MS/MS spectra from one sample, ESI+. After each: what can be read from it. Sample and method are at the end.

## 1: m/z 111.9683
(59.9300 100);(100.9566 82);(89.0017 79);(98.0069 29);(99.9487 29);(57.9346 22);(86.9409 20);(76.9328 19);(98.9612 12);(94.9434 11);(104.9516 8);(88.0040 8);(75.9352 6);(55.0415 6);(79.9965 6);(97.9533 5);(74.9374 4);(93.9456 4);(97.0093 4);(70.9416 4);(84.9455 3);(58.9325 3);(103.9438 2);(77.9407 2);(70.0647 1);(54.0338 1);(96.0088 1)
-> Reads as inorganic or metal-containing ion. Retention 9.1 min.

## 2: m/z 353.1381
(75.0438 100) [C3H7O2+];(281.1182 35);(135.0439 24) [C8H7O2+];(233.1180 17);(123.0438 15) [C7H7O2+];(201.0913 12) [C13H13O2+];(175.0749 10) [C11H11O2+];(173.0962 9) [C12H13O+];(149.0596 8) [C9H9O2+];(223.1119 8) [C16H15O+];(265.1227 8) [C18H17O2+ (C3H4O3 lost)];(251.1075 8);(314.1176 7);(165.0546 7) [C9H9O3+];(293.1143 7);(218.0943 6);(163.0754 5) [C10H11O2+];(149.0238 5) [C8H5O3+];(165.0911 5) [C10H13O2+];(299.0904 5) [C17H15O5+ (C4H6 lost)];(151.0752 5) [C9H11O2+];(292.1075 5);(179.0692 5) [C10H11O3+];(124.8437 4);(193.0852 4) [C11H13O3+];(211.0745 4) [C14H11O2+];(242.8684 4);(154.8243 4)
-> Ion formula probably C21H21O5+. Retention 9.2 min.

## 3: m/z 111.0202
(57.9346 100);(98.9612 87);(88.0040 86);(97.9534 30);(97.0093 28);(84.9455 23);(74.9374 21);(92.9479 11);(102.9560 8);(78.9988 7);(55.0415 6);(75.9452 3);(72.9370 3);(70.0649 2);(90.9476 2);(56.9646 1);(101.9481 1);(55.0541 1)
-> Reads as inorganic or metal-containing ion. Retention 9.2 min.

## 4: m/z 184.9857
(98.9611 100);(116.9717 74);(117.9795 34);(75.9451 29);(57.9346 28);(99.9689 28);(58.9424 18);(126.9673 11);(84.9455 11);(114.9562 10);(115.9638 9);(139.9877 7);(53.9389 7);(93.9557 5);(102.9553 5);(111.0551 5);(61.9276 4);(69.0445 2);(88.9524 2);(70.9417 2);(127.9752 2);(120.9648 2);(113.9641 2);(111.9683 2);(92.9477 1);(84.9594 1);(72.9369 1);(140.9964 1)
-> Reads as inorganic or metal-containing ion. Retention 9.2 min.

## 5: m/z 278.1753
(57.0697 100) [C4H9+];(74.0961 87) [C4H12N+];(131.0490 65) [C9H7O+];(161.0597 51) [C10H9O2+];(156.1381 25) [C9H18NO+];(100.0754 21) [C5H10NO+];(103.0539 16) [C8H7+];(147.0803 15) [C10H11O+];(205.0857 10) [C12H13O3+ (C4H11N lost)];(133.0645 9) [C9H9O+];(135.0437 8) [C8H7O2+];(107.0487 4);(129.0704 3);(183.9126 2);(142.0663 2);(72.0801 2);(169.9330 2);(86.0963 2);(136.0469 2);(254.0464 2)
-> Tentatively 5-(1,3-benzodioxol-5-yl)-N-(2-methylpropyl)pentanamide, CC(C)CNC(=O)CCCCc1ccc2c(c1)OCO2 (C16H23NO3, [M+H]+). Likely class: Benzodioxoles. Retention 9.2 min.
Structure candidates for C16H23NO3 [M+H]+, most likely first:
5-(1,3-benzodioxol-5-yl)-N-(2-methylpropyl)pentanamide, CC(C)CNC(=O)CCCCc1ccc2c(c1)OCO2 0.58
something else 0.42

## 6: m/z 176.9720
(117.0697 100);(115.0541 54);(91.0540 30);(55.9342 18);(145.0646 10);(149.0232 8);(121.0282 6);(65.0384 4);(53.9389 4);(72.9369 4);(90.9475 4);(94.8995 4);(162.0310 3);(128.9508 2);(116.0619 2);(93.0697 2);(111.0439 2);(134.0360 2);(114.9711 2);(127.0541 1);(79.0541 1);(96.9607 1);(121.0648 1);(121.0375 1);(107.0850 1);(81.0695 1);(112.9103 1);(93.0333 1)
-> Reads as inorganic or metal-containing ion. A better scan would help confirm this. Retention 9.2 min.

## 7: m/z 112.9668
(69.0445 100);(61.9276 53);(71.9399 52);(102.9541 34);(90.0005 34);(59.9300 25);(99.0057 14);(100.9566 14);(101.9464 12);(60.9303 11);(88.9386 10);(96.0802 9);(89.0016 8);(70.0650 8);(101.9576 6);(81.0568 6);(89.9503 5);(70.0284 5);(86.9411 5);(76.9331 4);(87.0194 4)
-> Reads as inorganic or metal-containing ion. Retention 9.2 min.

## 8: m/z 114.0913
(114.0910 100) [precursor];(72.9368 90);(79.0539 75) [C6H7+ (H2O + NH3 lost)];(69.0696 58) [C5H9+ (CH3NO lost)];(55.0540 37) [C4H7+ (C2H5NO lost)];(90.9473 37);(96.0804 31) [C6H10N+ (H2O lost)];(58.0649 23) [C3H8N+ (C3H4O lost)];(55.0176 15) [C3H3O+ (C3H9N lost)];(67.0540 13) [C5H7+ (CH5NO lost)];(68.0492 11) [C4H6N+ (C2H6O lost)];(72.0805 10) [C4H10N+ (C2H2O lost)];(86.0597 8) [C4H8NO+ (C2H4 lost)];(97.0645 8) [C6H9O+ (NH3 lost)];(56.0493 8) [C3H6N+ (C3H6O lost)];(70.0648 8) [C4H8N+ (C2H4O lost)];(86.0962 7) [C5H12N+ (CO lost)];(63.9271 7);(91.0002 7);(95.0488 6);(71.0488 5) [C4H7O+ (C2H5N lost)];(104.9537 4);(69.0333 4) [C4H5O+ (C2H7N lost)];(81.0570 3);(77.0382 3);(55.9342 2);(108.9577 2);(53.0386 2)
-> Ion C6H12NO+, likely [M+H]+ of C6H11NO; structure open. Retention 9.2 min.
Structure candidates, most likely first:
Caprolactam, OC1=NCCCCC1 as [M+H]+ 0.12
Aminocaproic acid, NCCCCCC(=O)O as [M+H-H2O]+ 0.04
Leucine, CC(C)CC(N)C(=O)O as [M+H-H2O]+ 0.04
3-iminohexan-2-one, CCCC(=N)C(C)=O as [M+H]+ 0.03
something else 0.77

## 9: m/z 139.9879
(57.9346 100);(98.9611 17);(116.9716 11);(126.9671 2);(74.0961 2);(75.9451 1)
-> Reads as inorganic or metal-containing ion. Retention 9.2 min.

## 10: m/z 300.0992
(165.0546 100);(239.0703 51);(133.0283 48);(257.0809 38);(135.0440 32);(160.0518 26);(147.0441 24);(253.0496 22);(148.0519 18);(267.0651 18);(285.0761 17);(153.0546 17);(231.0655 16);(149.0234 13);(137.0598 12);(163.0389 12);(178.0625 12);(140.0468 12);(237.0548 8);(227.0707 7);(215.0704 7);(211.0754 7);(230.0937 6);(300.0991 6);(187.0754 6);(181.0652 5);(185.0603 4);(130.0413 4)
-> Reads as calcium adduct ion (CaC11H20N2O5+). Retention 9.2 min.

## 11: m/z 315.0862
(315.0865 100) [precursor];(300.0631 96) [C16H12O6+•];(272.0685 11) [C15H12O5+•];(167.0339 2)
-> Ion C17H15O6+, likely [M+H]+ of C17H14O6; structure open. Likely class: Flavonoids. Retention 9.2 min.
Structure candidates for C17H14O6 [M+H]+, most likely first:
Velutin, COc1cc(O)c2c(=O)cc(-c3ccc(O)c(OC)c3)oc2c1 0.07
Ermanin, COc1ccc(-c2oc3cc(O)cc(O)c3c(=O)c2OC)cc1 0.06
5,3',4'-Trihydroxy-7-methoxy-6-methylflavone, COc1cc2oc(-c3ccc(O)c(O)c3)cc(=O)c2c(O)c1C 0.05
Pilloin, COc1cc(O)c2c(=O)cc(-c3ccc(OC)c(O)c3)oc2c1 0.04
something else 0.78

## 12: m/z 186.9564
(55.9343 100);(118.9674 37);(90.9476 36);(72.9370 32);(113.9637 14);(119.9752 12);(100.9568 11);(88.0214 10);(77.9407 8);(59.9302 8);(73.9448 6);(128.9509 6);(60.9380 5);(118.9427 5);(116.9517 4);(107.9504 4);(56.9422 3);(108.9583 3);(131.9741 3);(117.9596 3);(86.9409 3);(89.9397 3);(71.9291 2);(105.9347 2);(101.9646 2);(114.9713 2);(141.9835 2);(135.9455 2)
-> Reads as inorganic or metal-containing ion. Retention 9.2 min.

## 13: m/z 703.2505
(322.0864 100);(307.0631 38) [C9H16NaO10+];(363.1256 11) [C13H24NaO10+];(322.0189 2);(340.0967 2);(406.7998 1);(138.8803 1);(151.8927 1);(211.8204 1);(258.9286 1)
-> Tentatively Burchellin, C=CCC12C=C(OC)C(=O)C=C1OC(c1ccc3c(c1)OCO3)C2C or a related isomer (C20H20O5, [2M+Na]+). This ion alone may not settle the call. Retention 9.3 min.

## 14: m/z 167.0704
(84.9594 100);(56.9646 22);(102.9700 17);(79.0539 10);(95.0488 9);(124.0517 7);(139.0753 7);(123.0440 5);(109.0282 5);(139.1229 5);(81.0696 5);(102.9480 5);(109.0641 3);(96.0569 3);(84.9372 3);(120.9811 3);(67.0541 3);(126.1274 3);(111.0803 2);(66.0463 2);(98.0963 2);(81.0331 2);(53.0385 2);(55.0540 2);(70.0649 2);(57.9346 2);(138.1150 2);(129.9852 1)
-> Reads as calcium adduct ion (CaC3H15N2O3+). Retention 9.3 min.

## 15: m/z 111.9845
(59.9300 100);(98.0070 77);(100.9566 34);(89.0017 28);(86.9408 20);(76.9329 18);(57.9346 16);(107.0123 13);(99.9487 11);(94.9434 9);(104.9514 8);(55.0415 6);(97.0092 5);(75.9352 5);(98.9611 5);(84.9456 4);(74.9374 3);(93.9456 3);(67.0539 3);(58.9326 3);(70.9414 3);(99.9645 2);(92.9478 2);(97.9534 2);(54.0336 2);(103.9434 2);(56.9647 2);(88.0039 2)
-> Reads as inorganic or metal-containing ion. Retention 9.3 min.

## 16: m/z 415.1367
(105.0332 100) [C7H5O+];(151.0753 49) [C9H11O2+];(123.0439 29) [C7H7O2+];(95.0489 10) [C6H7O+];(273.1117 2);(77.0386 2);(336.8829 2);(295.0956 2);(67.0541 1);(330.1543 1);(194.9885 1);(102.8899 1);(190.0781 1)
-> Ion C20H24NaO8+, likely [M+Na]+ of C20H24O8; structure open. Likely class: Benzene and substituted derivatives. Retention 9.3 min.
Structure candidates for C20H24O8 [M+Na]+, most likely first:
CCOC1C=CC(OC(C)=O)C(OC(C)=O)C1(O)COC(=O)c1ccccc1 0.46
something else 0.54

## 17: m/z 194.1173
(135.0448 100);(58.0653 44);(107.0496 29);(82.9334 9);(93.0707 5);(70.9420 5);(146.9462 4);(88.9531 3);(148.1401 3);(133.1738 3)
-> Ion formula probably C11H16NO2+. This ion alone may not settle the call. Retention 9.4 min.

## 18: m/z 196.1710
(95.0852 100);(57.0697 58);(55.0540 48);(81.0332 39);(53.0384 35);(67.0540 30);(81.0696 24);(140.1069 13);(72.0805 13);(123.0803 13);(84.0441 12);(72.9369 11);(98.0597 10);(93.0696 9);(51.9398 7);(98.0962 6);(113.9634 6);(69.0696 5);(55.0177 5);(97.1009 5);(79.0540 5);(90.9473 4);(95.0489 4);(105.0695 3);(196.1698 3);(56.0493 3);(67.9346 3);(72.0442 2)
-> Low-mass fragments fit 140.1069 C8H14NO+, 123.0803 C8H11O+, 98.0962 C6H12N+, 98.0597 C5H8NO+, 95.0852 C7H11+, 93.0696 C7H9+, 84.0441 C4H6NO+, 81.0696 C6H9+, 81.0332 C5H5O+, 72.0805 C4H10N+, 69.0696 C5H9+, 67.0540 C5H7+, 57.0697 C4H9+, 55.0540 C4H7+, 55.0177 C3H3O+, 53.0384 C4H5+. Retention 9.4 min.

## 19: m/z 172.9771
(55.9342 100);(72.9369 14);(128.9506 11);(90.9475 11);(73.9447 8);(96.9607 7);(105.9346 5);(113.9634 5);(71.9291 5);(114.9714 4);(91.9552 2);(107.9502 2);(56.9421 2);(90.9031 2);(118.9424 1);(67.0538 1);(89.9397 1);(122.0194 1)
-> Reads as inorganic or metal-containing ion. Retention 9.4 min.

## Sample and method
Species: Piper
Instrument: Orbitrap ID-X
Preparation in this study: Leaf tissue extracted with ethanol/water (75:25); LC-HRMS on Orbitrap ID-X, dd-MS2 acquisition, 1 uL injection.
Extract: ethanol/water 75:25
Material: leaf
Method: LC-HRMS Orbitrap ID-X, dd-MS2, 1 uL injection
Dataset: Piper Plants LC-HRMS Screening
